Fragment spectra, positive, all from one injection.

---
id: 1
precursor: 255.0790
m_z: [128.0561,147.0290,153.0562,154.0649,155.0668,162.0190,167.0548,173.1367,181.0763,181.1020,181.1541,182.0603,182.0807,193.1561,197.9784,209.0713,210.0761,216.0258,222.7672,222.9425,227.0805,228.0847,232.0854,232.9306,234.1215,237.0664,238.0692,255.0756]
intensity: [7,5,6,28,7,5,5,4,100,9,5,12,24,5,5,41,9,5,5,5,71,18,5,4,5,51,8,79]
label: [null,null,null,"C11H8N+",null,null,null,null,"C12H9N2+ (C2H2O3 lost)",null,null,"C12H8NO+ (C2H3NO2 lost)",null,null,null,"C13H9N2O+ (CH2O2 lost)",null,null,null,null,"C13H11N2O2+ (CO lost)",null,null,null,null,"C14H9N2O2+ (H2O lost)",null,"precursor"]
-> C14H11N2O3+; most likely C14H10N2O3 as [M+H]+. No structure assigned. This scan alone may not settle the call. It comes off at 6.0 min.

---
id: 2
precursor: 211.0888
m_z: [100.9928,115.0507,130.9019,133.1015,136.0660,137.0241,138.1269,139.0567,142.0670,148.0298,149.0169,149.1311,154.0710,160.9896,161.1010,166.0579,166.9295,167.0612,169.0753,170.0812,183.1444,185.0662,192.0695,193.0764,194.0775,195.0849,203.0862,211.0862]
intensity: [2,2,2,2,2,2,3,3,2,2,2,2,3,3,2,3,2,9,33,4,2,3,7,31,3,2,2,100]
label: [null,null,null,null,null,null,null,null,null,null,null,null,null,null,null,null,null,"C11H7N2+ (C2H4O lost)","C11H9N2+ (C2H2O lost)",null,null,null,null,"C13H9N2+ (H2O lost)",null,null,null,"precursor"]
-> C13H11N2O+; most likely C13H10N2O as [M+H]+. No structure assigned. This scan alone may not settle the call. It comes off at 6.2 min.
Ranked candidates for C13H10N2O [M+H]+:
- 30% 1-acetyl beta carboline, CC(=O)c1nccc2c1[nH]c1ccccc12
- 5% 1-Vhb-carboline, C=Cc1nccc2c1[nH]c1c(O)cccc12
- 65% none of these

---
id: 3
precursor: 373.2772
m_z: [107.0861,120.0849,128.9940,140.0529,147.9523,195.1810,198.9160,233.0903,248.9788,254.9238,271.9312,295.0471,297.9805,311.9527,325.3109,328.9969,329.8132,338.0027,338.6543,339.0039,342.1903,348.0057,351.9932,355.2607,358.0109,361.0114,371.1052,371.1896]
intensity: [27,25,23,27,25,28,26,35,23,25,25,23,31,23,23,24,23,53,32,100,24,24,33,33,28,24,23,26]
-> Ion formula probably C24H37O3+. This scan alone may not settle the call. Much of the strong signal is not assigned to this ion. It comes off at 6.9 min.

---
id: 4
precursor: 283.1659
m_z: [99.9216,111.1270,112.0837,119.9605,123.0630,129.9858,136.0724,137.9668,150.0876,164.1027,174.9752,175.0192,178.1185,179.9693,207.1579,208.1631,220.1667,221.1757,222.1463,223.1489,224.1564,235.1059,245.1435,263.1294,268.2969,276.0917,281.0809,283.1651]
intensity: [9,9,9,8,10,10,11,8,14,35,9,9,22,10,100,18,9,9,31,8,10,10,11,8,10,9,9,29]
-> Tentative formulas, best first: C14H23N2O4+ (51% of fragment height). It comes off at 8.0 min.

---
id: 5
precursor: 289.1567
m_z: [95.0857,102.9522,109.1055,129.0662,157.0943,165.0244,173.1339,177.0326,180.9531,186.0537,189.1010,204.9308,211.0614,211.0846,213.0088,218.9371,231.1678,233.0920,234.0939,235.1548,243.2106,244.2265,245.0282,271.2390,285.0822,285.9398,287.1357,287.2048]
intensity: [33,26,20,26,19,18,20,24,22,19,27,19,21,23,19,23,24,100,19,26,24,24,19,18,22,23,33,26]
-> Ion formula probably C12H27NaO4P+. This scan alone may not settle the call. It comes off at 8.9 min.

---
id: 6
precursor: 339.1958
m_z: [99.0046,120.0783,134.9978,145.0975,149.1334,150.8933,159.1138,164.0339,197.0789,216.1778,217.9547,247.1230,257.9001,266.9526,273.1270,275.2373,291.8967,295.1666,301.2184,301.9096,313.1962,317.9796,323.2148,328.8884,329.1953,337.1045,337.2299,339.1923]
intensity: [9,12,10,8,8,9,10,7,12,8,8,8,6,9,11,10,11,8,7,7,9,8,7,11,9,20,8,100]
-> Fragments with one fitting formula: 149.1334 C11H17+. It comes off at 9.0 min.

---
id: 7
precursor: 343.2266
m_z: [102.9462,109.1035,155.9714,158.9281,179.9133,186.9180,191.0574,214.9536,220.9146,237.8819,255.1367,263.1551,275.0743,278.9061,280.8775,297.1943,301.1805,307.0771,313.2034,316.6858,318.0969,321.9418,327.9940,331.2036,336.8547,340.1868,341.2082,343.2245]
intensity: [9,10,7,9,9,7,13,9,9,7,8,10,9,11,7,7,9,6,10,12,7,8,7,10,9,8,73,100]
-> Ion formula probably C20H32NaO3+. This scan alone may not settle the call. It comes off at 9.2 min.

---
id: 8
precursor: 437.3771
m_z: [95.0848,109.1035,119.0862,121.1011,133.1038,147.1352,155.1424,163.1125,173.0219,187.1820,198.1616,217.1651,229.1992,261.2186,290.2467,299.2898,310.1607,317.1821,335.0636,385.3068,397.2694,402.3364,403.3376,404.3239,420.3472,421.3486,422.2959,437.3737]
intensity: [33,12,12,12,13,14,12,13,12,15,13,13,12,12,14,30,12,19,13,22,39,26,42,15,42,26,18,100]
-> Neutral losses: NH3 to 420.3472, H2O + NH3 to 402.3364. It comes off at 9.3 min.

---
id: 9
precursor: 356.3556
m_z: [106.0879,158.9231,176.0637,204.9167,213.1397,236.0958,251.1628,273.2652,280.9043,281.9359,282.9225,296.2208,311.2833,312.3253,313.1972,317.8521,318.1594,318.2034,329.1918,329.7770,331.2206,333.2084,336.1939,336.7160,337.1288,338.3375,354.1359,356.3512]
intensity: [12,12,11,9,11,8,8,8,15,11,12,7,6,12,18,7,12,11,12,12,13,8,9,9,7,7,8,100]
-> Ion formula probably C22H46NO2+. This scan alone may not settle the call. Much of the strong signal is not assigned to this ion. It comes off at 9.4 min.

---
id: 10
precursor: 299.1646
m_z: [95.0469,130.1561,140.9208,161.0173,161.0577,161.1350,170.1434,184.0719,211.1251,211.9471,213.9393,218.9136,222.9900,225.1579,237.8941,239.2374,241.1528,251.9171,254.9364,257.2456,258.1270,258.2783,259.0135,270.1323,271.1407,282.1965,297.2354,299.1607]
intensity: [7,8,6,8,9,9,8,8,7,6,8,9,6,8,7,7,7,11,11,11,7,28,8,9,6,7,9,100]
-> Ion formula probably C12H28O6P+. The call may need more than this one scan. It comes off at 9.4 min.

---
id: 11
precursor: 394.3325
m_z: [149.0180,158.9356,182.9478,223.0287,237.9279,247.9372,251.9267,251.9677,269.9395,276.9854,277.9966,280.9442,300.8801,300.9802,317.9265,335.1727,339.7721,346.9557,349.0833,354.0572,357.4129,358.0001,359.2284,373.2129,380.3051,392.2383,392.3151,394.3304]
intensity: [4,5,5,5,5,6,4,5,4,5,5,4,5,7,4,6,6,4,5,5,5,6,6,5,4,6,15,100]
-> Ion formula probably C24H44NO3+. It comes off at 9.5 min.

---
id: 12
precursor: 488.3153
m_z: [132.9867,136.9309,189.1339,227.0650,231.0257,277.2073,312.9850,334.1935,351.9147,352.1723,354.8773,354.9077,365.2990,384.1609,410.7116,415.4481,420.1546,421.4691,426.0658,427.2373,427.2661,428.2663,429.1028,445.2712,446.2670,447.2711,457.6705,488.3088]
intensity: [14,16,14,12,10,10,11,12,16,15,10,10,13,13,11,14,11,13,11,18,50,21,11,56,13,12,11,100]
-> Ion formula probably C23H48NNaO6P+. This scan alone may not settle the call. It comes off at 9.5 min.

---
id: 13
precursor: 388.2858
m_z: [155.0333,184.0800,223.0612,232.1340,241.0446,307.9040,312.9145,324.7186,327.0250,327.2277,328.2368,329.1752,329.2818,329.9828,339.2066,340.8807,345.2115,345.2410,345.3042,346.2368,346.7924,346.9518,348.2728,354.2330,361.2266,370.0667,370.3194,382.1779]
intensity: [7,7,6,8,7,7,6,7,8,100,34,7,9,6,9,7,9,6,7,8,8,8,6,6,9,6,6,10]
label: [null,null,null,"C14H18NO2+",null,null,null,null,null,"C22H31O2+ (C2H7NO lost)",null,null,"C23H37O+ (CHNO2 lost)",null,null,null,null,"C22H33O3+ (C2H5N lost)",null,"C21H32NO3+ (C3H6 lost)",null,null,null,null,null,null,null,null]
-> Ion formula probably C24H38NO3+. It comes off at 10.1 min.

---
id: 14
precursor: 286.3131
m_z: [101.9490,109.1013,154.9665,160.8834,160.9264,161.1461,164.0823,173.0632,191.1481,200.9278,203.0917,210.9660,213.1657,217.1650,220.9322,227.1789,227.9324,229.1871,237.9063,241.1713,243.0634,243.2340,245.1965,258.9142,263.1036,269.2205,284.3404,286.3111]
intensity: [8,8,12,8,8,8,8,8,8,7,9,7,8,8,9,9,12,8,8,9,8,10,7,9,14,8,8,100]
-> Ion formula probably C18H40NO+. This scan alone may not settle the call. It comes off at 10.2 min.

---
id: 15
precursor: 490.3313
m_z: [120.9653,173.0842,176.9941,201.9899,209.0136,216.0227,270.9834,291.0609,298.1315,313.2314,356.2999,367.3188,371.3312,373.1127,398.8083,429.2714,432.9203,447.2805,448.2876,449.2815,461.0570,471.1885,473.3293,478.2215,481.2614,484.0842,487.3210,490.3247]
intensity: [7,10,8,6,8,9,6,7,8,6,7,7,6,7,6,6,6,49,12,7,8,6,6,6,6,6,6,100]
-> Composition C23H50NNaO6P+; not identified further. This scan alone may not settle the call. It comes off at 10.3 min.

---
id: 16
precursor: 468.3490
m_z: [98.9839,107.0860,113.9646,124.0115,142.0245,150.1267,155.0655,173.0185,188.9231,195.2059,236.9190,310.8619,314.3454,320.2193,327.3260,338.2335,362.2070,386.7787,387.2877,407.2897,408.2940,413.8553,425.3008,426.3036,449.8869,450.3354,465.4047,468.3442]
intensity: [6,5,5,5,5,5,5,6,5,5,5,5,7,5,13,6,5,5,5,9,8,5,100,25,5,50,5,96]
label: ["H4O4P+","C8H11+",null,null,"C2H9NO4P+","C10H16N+",null,"C3H10O6P+",null,null,null,null,null,null,"C21H43O2+",null,null,null,null,"C21H44O5P+ (C2H7NO lost)",null,null,"C21H46O6P+ (C2H5N lost)",null,null,"C23H49NO5P+ (H2O lost)",null,"precursor"]
-> Tentatively the lipid LPE O-18:0 (C23H50NO6P, [M+H]+). This scan alone may not settle the call. It comes off at 10.3 min.

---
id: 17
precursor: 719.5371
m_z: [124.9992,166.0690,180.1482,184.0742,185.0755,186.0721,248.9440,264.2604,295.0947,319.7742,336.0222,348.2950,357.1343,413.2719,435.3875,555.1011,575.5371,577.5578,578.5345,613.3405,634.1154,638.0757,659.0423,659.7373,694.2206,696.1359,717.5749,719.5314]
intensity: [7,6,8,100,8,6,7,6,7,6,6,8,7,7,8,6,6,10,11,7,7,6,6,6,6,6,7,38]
label: [null,"C5H12NO5+",null,null,null,null,null,null,null,null,null,null,null,"C18H42N2O6P+",null,null,null,null,null,null,null,null,null,null,null,null,null,"precursor"]
-> Tentatively the lipid PC 30:2 (C38H72NO8P, [M+NH4]+). It comes off at 10.4 min.

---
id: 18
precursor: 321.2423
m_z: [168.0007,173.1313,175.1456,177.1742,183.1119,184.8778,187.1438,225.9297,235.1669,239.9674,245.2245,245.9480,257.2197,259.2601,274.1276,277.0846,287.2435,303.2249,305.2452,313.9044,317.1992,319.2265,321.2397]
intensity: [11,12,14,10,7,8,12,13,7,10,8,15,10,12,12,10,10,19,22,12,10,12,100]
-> Ion formula probably C20H33O3+. This scan alone may not settle the call. Much of the strong signal is not assigned to this ion. It comes off at 10.4 min.

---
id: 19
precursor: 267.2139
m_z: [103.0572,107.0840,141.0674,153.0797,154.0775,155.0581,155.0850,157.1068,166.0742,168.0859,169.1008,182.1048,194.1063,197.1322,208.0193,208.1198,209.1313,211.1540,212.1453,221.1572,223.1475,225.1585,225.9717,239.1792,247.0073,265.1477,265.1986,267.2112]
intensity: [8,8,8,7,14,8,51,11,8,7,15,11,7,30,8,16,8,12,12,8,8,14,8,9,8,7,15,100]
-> Ion formula probably C20H27+. This scan alone may not settle the call. It comes off at 10.5 min.

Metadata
Source given for the study: mixed oral bacterial isolates
Acquired on: maXis
Sample metadata: material: biofilm extract
Study: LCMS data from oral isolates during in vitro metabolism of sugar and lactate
